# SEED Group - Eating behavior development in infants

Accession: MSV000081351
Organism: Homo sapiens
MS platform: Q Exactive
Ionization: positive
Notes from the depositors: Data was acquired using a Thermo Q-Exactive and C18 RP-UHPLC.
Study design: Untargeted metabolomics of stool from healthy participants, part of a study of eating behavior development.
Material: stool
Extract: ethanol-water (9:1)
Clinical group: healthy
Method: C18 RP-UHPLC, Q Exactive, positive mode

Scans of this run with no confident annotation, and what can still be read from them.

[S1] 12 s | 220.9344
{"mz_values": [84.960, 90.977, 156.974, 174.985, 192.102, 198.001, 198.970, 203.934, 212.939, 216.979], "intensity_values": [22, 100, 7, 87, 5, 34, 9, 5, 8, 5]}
Reads as inorganic or metal-containing ion.

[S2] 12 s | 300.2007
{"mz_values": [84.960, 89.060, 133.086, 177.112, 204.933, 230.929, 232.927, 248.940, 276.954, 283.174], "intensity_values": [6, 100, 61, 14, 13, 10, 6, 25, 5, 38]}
[M+NH4]+ of C12H26O7, probably Hexaethylene glycol, OCCOCCOCCOCCOCCOCCO.
Possible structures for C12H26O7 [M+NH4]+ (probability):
Hexaethylene glycol, OCCOCCOCCOCCOCCOCCO: 0.89
none of these: 0.11
Fragment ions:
283.174 = C12H27O7+
89.060 = C4H9O2+ (*CCOCCO)

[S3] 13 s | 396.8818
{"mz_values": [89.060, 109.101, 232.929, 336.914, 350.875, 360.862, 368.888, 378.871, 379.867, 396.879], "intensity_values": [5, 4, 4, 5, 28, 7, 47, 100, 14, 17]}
Reads as inorganic or metal-containing ion.

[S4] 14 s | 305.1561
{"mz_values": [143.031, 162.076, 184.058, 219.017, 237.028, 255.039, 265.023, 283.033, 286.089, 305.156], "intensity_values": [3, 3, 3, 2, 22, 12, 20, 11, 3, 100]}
Composition C12H26NaO7+; not identified further. This ion alone may not settle the call.

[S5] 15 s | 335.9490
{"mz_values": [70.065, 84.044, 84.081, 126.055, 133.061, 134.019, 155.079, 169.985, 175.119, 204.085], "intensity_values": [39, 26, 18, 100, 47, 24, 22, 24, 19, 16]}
Reads as inorganic or metal-containing ion. A better scan would help confirm this.

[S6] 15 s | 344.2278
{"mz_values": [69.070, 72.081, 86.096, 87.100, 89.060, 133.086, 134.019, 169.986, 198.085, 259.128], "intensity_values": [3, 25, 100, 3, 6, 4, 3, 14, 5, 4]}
Composition C14H34NO8+; not identified further. Class: Organooxygen compounds. A better scan would help confirm this.
Fragment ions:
89.060 = C4H9O2+

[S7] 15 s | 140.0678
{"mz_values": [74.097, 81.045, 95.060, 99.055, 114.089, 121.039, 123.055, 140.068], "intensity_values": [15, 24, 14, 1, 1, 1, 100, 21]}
Small ions: 95.060 C5H7N2+, 81.045 C4H5N2+. Formula: undetermined. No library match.

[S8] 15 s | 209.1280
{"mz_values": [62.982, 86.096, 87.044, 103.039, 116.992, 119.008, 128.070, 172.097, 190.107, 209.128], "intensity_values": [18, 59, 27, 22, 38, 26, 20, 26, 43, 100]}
Best ion formula, uncertain: C11H17N2O2+.

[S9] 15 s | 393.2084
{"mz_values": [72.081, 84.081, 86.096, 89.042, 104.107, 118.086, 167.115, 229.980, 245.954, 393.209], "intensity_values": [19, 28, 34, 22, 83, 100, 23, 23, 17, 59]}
Small ions: 118.086 C5H12NO2+, 104.107 C5H14NO+, 86.096 C5H12N+, 84.081 C5H10N+, 72.081 C4H10N+. Formula: undetermined. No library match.

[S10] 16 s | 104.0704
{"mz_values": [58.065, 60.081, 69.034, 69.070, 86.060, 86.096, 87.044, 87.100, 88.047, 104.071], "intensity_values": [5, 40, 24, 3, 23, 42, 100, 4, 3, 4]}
[M+H]+ of C4H9NO2, probably gamma-Aminobutyric acid, NCCCC(=O)O. Class: Carboxylic acids and derivatives.
Possible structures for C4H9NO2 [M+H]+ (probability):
gamma-Aminobutyric acid, NCCCC(=O)O: 0.75
none of these: 0.25
Fragment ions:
104.071 = precursor
87.044 = C4H7O2+
86.060 = C4H8NO+
69.034 = C4H5O+
60.081 = C3H10N+
58.065 = C3H8N+

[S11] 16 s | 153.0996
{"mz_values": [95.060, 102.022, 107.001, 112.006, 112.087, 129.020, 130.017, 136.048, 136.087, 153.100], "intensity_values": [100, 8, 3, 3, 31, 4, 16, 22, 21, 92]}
Composition C6H14N2NaO+; not identified further. This ion alone may not settle the call.

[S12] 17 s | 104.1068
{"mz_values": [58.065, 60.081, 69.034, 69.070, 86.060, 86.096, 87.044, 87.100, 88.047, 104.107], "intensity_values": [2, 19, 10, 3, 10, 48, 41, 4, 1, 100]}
Composition C5H14NO+; not identified further. A better scan would help confirm this.
Fragment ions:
104.107 = precursor
86.096 = C5H12N+
69.070 = C5H9+
60.081 = C3H10N+
58.065 = C3H8N+

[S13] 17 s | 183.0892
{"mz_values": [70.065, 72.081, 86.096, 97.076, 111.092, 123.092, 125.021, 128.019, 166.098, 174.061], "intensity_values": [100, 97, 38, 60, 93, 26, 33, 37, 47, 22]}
Small ions: 111.092 C6H11N2+, 97.076 C5H9N2+, 86.096 C5H12N+, 72.081 C4H10N+, 70.065 C4H8N+. Formula: undetermined. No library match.

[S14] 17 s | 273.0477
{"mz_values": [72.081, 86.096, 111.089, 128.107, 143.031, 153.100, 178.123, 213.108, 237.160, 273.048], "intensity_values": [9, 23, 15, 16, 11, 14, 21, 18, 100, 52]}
Best ion formula, uncertain: C6H14N2O8P+. The call may need more than this one scan. Much of the strong signal is not assigned to this ion.

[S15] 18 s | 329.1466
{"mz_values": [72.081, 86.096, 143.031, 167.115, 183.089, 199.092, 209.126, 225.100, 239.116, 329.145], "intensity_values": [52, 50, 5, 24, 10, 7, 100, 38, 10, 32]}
Ion C13H26KN2O5+, likely [M+K]+ of C13H26N2O5; structure open. This ion alone may not settle the call.
Fragment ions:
329.145 = precursor
239.116 = C10H20KN2O2+
225.100 = C9H18KN2O2+
183.089 = C7H16KN2O+
86.096 = C5H12N+
72.081 = C4H10N+

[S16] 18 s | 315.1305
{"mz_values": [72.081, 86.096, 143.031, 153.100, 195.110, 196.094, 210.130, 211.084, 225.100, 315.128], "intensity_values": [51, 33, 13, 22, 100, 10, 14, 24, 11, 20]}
Best ion formula, uncertain: C15H20N2NaO4+. A better scan would help confirm this.
Fragment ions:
225.100 = C12H14N2NaO+
211.084 = C11H12N2NaO+
196.094 = C8H15NNaO3+
195.110 = C8H16N2NaO2+
153.100 = C6H14N2NaO+
143.031 = C4H8NaO4+
86.096 = C5H12N+
72.081 = C4H10N+

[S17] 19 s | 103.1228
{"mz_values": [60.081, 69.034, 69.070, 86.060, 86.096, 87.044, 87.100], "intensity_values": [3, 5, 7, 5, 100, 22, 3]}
[M+H]+ of C5H14N2, probably Cadaverine, NCCCCCN.
Possible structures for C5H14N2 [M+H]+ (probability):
Cadaverine, NCCCCCN: 0.88
none of these: 0.12
Fragment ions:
86.096 = C5H12N+

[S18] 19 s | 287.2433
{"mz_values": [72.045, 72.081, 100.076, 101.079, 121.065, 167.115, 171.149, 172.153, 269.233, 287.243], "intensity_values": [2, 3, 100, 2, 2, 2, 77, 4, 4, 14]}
[M+H]+ of C14H30N4O2, probably N1,N12-Diacetylspermine, CC(=O)NCCCNCCCCNCCCNC(C)=O. Class: Carboximidic acids and derivatives.
Possible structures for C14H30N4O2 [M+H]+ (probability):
N1,N12-Diacetylspermine, CC(=O)NCCCNCCCCNCCCNC(C)=O: 0.73
none of these: 0.27
Fragment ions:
287.243 = precursor
171.149 = C9H19N2O+ (*CCCCNCCCNC(C)=O)
100.076 = C5H10NO+ (*CCCNC(C)=O)

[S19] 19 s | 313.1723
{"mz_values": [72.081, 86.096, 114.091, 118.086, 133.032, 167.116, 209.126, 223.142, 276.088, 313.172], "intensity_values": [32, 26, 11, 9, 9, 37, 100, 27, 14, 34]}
Losses from the precursor: C6H10O4 to 167.116. Small ions: 118.086 C5H12NO2+, 114.091 C6H12NO+, 86.096 C5H12N+, 72.081 C4H10N+. Formula: undetermined. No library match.

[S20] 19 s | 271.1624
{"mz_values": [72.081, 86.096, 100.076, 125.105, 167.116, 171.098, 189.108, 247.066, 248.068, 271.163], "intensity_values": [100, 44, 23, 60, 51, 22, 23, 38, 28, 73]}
Ion C11H24N2NaO4+, likely [M+Na]+ of C11H24N2O4; structure open. A better scan would help confirm this.
Possible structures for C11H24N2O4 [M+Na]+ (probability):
CC1OC(NCCCCCN)C(O)C(O)C1O (in silico): 0.10
none of these: 0.90
Fragment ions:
271.163 = precursor
167.116 = C7H16N2NaO+
125.105 = C5H14N2Na+
100.076 = C5H10NO+
86.096 = C5H12N+
72.081 = C4H10N+

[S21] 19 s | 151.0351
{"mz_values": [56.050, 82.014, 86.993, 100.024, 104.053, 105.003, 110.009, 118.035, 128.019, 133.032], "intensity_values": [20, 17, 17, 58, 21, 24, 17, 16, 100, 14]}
Likely magnesium adduct ion: MgC5H7N2O2+.

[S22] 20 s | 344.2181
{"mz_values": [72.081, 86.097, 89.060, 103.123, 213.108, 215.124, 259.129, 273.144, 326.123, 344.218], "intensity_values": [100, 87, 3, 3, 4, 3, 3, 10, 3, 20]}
Best ion formula, uncertain: C16H30N3O5+.
Fragment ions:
344.218 = precursor
273.144 = C12H21N2O5+
86.097 = C5H12N+
72.081 = C4H10N+

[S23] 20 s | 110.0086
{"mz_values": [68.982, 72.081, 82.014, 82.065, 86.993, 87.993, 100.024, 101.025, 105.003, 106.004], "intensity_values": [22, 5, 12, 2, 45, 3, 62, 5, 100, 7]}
Likely magnesium adduct ion: MgC3H4NO2+.

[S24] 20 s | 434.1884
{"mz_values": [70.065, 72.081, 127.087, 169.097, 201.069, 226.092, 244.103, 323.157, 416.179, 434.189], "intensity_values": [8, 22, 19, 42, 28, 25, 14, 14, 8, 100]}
Ion C17H32N5O4S2+, likely [M+H]+ of C17H31N5O4S2; structure open.
Fragment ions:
434.189 = precursor
416.179 = C17H30N5O3S2+
323.157 = C12H27N4O2S2+
244.103 = C14H16N2S+•
169.097 = C8H13N2O2+
127.087 = C6H11N2O+
72.081 = C4H10N+
70.065 = C4H8N+

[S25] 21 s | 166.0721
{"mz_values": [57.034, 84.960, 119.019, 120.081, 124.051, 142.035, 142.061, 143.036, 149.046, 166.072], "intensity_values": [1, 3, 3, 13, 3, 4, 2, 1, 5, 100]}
Composition C6H8N5O+; not identified further. A better scan would help confirm this.

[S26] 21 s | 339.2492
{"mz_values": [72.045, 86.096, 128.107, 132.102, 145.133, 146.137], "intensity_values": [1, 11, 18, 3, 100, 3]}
Small ions: 145.133 C7H17N2O+, 128.107 C7H14NO+, 86.096 C5H12N+. Tentative formulas, best first: C15H35N2O6+ (score 0.14, explains 92%). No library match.

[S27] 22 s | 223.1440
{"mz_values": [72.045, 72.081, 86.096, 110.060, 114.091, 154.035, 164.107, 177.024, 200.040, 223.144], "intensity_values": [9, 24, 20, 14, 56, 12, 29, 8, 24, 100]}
Best ion formula, uncertain: C12H19N2O2+.
Fragment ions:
223.144 = precursor
164.107 = C10H14NO+
114.091 = C6H12NO+
110.060 = C6H8NO+
86.096 = C5H12N+
72.081 = C4H10N+
72.045 = C3H6NO+

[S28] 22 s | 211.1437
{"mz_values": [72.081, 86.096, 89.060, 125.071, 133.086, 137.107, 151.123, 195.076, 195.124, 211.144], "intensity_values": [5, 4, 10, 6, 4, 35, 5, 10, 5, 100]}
Ion C11H19N2O2+, likely [M+H]+ of C11H18N2O2; structure open.
Fragment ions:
211.144 = precursor
195.124 = C11H17NO2+•
151.123 = C9H15N2+
137.107 = C8H13N2+
125.071 = C6H9N2O+
86.096 = C5H12N+
72.081 = C4H10N+

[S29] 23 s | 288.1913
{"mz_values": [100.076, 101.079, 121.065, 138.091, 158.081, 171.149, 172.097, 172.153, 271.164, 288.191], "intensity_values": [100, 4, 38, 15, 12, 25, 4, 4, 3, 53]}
Tentatively N1-acetyl,N8-succinylspermidine, CC(=O)NCCCNCCCCNC(=O)CCC(=O)O (C13H25N3O4, [M+H]+).
Possible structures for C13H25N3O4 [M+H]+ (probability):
N1-acetyl,N8-succinylspermidine, CC(=O)NCCCNCCCCNC(=O)CCC(=O)O: 0.67
N1-succinyl,N8-acetylspermidine, CC(=O)NCCCCNCCCNC(=O)CCC(=O)O: 0.05
none of these: 0.28
Fragment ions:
288.191 = precursor
171.149 = C9H19N2O+
158.081 = C7H12NO3+
138.091 = C8H12NO+
121.065 = C8H9O+
100.076 = C5H10NO+

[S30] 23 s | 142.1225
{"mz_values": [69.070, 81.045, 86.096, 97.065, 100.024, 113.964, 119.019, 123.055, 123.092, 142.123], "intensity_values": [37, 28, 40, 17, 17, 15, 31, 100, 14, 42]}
Best ion formula, uncertain: C8H16NO+. Much of the strong signal is not assigned to this ion.
